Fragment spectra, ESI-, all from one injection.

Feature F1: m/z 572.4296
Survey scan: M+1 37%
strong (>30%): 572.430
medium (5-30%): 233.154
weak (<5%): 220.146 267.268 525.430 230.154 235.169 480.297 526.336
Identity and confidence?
Tentative composition C35H58NO5-. Estimated probability 0.52. tR 351 s. CE 35.
Fragment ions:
- 572.430 C35H58NO5- (precursor)
- 267.268 C18H35O-
- 235.169 C15H23O2-
- 233.154 C15H21O2-
- 230.154 C15H20NO-

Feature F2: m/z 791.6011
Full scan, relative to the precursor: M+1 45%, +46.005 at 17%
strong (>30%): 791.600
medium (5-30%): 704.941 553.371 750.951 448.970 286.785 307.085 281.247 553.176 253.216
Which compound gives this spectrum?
Tentative composition C47H83O9-. This scan alone may not settle the call. tR 366 s. CE 35.

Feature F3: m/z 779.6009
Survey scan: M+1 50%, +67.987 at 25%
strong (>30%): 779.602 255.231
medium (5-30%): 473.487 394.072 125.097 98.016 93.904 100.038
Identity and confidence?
Ion formula C46H83O9-; adduct and structure open. This scan alone may not settle the call. tR 364 s. CE 35.

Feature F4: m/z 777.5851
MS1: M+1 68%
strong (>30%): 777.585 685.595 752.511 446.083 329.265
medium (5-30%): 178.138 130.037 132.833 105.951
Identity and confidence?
Ion formula C46H81O9-; adduct and structure open. This scan alone may not settle the call. Much of the strong signal is not assigned to this ion. tR 349 s. CE 35.

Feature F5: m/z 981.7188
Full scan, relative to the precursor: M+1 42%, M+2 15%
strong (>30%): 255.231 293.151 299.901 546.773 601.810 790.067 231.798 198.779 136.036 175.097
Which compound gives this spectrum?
Tentative composition C63H97O8-. tR 364 s. CE 35.

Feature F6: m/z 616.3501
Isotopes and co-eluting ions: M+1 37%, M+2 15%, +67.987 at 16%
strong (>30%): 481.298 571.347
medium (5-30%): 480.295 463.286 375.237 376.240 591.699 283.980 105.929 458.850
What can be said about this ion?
Tentative formulas, best first: C34H50NO9-, score 0.17; C31H54NO9S-, score 0.10. tR 364 s. CE 35.

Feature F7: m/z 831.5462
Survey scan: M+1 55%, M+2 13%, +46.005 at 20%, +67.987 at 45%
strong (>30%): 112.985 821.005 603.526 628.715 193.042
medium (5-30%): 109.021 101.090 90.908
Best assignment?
Tentative composition C41H81N2NaO11P-. Another ion of the same compound would help confirm this. Estimated probability 0.64. tR 363 s. CE 35.
Fragment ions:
- 112.985 C2H2NaO4-

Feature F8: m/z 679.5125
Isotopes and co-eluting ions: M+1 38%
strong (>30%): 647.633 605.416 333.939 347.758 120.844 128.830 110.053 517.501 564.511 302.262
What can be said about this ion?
Reads as inorganic or metal-containing ion. Estimated probability 0.65. tR 353 s. CE 35.

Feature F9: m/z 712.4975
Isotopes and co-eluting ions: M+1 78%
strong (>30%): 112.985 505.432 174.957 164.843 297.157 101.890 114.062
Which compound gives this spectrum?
Tentative composition C39H71NO8P-. This scan alone may not settle the call. Much of the strong signal is not assigned to this ion. tR 346 s. CE 35.

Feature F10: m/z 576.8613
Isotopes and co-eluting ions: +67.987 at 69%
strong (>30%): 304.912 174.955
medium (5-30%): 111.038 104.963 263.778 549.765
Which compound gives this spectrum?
Reads as inorganic or metal-containing ion. This scan alone may not settle the call. Estimated probability 0.78. tR 347 s. CE 35.

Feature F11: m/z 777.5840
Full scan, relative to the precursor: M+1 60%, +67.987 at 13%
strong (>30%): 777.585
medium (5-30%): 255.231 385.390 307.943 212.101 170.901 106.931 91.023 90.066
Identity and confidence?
Ion formula C46H81O9-; adduct and structure open. This scan alone may not settle the call. tR 353 s. CE 35.

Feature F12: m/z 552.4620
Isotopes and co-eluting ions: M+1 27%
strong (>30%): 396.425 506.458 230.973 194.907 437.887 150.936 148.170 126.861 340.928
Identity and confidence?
Tentative composition C33H62NO5-. Much of the strong signal is not assigned to this ion. tR 354 s. CE 35.

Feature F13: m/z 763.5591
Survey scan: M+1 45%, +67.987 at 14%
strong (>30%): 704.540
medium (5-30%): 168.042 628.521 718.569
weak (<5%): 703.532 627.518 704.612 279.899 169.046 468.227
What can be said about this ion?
Likely the lipid SM 34:1;O3 (C39H79N2O7P, [M+HCOO]-). Estimated probability 0.77. tR 363 s. CE 35.
Fragment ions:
- 703.532 C38H76N2O7P-
- 168.042 C4H11NO4P-

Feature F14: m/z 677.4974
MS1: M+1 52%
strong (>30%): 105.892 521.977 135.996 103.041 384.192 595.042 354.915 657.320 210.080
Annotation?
Tentative composition C40H69O8-. This scan alone may not settle the call. Much of the strong signal is not assigned to this ion. tR 342 s. CE 35.

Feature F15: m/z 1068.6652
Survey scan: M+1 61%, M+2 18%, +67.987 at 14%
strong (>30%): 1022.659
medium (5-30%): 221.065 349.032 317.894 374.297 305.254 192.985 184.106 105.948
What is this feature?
Tentative composition C53H98NO20-. This scan alone may not settle the call. Estimated probability 0.73. tR 370 s. CE 35.
Fragment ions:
- 1022.659 C52H96NO18-
- 221.065 C8H13O7-

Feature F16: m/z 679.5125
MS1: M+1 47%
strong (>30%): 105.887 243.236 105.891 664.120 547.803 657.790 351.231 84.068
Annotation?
Tentative composition C40H71O8-. This scan alone may not settle the call. Much of the strong signal is not assigned to this ion. tR 340 s. CE 35.

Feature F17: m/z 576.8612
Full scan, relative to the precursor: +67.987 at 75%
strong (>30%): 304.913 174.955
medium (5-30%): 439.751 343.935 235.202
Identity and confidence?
Reads as inorganic or metal-containing ion. Estimated probability 0.65. tR 343 s. CE 35.

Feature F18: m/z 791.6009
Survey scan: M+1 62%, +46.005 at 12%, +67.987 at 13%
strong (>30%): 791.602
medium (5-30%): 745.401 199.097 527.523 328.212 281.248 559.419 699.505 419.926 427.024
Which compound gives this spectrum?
Tentative composition C47H83O9-. This scan alone may not settle the call. tR 370 s. CE 35.

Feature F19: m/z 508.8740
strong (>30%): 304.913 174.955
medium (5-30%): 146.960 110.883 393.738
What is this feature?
Reads as inorganic or metal-containing ion. Estimated probability 0.80. The spectrum may be mixed. tR 350 s. CE 35.

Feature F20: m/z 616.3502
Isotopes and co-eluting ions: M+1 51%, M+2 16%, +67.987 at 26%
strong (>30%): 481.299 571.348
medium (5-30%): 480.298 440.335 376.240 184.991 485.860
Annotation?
Tentative formulas, best first: C31H54NO9S-, score 0.28. tR 359 s. CE 35.

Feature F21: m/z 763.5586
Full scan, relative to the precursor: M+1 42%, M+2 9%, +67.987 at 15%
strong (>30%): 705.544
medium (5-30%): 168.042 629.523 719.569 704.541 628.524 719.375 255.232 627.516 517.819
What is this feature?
Tentatively the lipid SM 34:1;O3 (C39H79N2O7P, [M+HCOO]-). Estimated probability 0.66. tR 365 s. CE 35.
Fragment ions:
- 719.569 C39H80N2O7P-
- 705.544 C39H78O8P-
- 255.232 C16H31O2-
- 168.042 C4H11NO4P-

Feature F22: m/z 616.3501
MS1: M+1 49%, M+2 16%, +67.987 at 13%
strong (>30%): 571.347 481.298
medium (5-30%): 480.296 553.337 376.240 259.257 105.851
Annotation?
Tentative formulas, best first: C34H50NO9-, score 0.26; C27H55NO12P-, score 0.11. tR 354 s. CE 35.

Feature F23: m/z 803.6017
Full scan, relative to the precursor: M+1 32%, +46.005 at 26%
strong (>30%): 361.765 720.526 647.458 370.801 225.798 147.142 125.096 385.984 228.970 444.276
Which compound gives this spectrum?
Ion formula C48H83O9-; adduct and structure open. This scan alone may not settle the call. Much of the strong signal is not assigned to this ion. tR 339 s. CE 35.

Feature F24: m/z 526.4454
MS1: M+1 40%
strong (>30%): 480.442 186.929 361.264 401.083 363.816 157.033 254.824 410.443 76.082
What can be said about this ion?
Tentative composition C31H60NO5-. Much of the strong signal is not assigned to this ion. tR 343 s. CE 35.

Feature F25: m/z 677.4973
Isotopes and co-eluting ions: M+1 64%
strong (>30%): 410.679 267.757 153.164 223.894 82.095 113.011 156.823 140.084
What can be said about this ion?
Tentative composition C40H69O8-. This scan alone may not settle the call. Much of the strong signal is not assigned to this ion. tR 348 s. CE 35.

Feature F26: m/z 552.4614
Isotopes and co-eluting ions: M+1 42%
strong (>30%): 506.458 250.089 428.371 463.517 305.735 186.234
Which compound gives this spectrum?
Tentative composition C33H62NO5-. tR 351 s. CE 35.

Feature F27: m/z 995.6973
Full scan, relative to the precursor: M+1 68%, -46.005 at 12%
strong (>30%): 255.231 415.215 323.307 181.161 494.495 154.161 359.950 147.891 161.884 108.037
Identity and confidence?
Tentative composition C56H100O12P-. This scan alone may not settle the call. tR 361 s. CE 35.

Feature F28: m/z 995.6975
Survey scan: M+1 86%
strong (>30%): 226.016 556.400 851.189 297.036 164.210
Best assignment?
Likely the lipid PI O-47:5 (C56H101O12P, [M-H]-). Estimated probability 0.72. tR 366 s. CE 35.

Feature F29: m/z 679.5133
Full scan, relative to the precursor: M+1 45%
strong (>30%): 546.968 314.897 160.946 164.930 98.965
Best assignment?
Reads as inorganic or metal-containing ion. Estimated probability 0.65. tR 346 s. CE 35.

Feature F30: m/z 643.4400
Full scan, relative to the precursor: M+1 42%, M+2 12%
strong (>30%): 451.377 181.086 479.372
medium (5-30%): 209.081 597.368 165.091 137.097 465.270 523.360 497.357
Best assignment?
Tentative composition C35H63O10-. Estimated probability 0.61. tR 358 s. CE 35.
Fragment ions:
- 523.360 C30H51O7-
- 497.357 C32H49O4-
- 479.372 C29H51O5-
- 465.270 C22H41O10-
- 451.377 C28H51O4-
- 209.081 C11H13O4-
- 181.086 C10H13O3-
- 165.091 C10H13O2-
- 137.097 C9H13O-

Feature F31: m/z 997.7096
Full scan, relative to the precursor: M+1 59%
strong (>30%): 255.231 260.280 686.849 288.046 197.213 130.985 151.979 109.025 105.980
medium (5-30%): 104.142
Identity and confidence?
Tentatively the lipid PI O-47:4 (C56H103O12P, [M-H]-). Much of the strong signal is not assigned to this ion. tR 367 s. CE 35.

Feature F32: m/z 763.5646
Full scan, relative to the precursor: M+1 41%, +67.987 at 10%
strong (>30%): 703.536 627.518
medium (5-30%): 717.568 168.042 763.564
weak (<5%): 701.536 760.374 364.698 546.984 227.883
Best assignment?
Likely the lipid SM 34:1;O3 (C39H79N2O7P, [M+HCOO]-). This scan alone may not settle the call. Estimated probability 0.72. tR 362 s. CE 35.
Fragment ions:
- 763.564 C40H80N2O9P- (precursor)
- 703.536 C38H76N2O7P-
- 168.042 C4H11NO4P-

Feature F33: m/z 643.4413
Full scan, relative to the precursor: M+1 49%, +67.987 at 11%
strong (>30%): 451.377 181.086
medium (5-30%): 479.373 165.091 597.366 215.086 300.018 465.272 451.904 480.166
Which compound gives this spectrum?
Tentative composition C35H63O10-. Estimated probability 0.61. tR 352 s. CE 35.
Fragment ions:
- 479.373 C29H51O5-
- 465.272 C22H41O10-
- 451.377 C28H51O4-
- 215.086 C17H11-
- 181.086 C10H13O3-
- 165.091 C10H13O2-

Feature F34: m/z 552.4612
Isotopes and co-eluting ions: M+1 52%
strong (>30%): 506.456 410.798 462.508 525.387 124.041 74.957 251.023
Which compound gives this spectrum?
Tentative composition C33H62NO5-. Much of the strong signal is not assigned to this ion. tR 344 s. CE 35.

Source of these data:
Species: Homo sapiens
Mass spectrometer: Obitrap ID-X Tribrid
Clinical group: deceased body donor
Method: HILIC, negative ESI, metabolomics
Material: tibial bone
Time: 2-10 days (fresh, pre-placement)
Decomposition stage: Fresh
Study: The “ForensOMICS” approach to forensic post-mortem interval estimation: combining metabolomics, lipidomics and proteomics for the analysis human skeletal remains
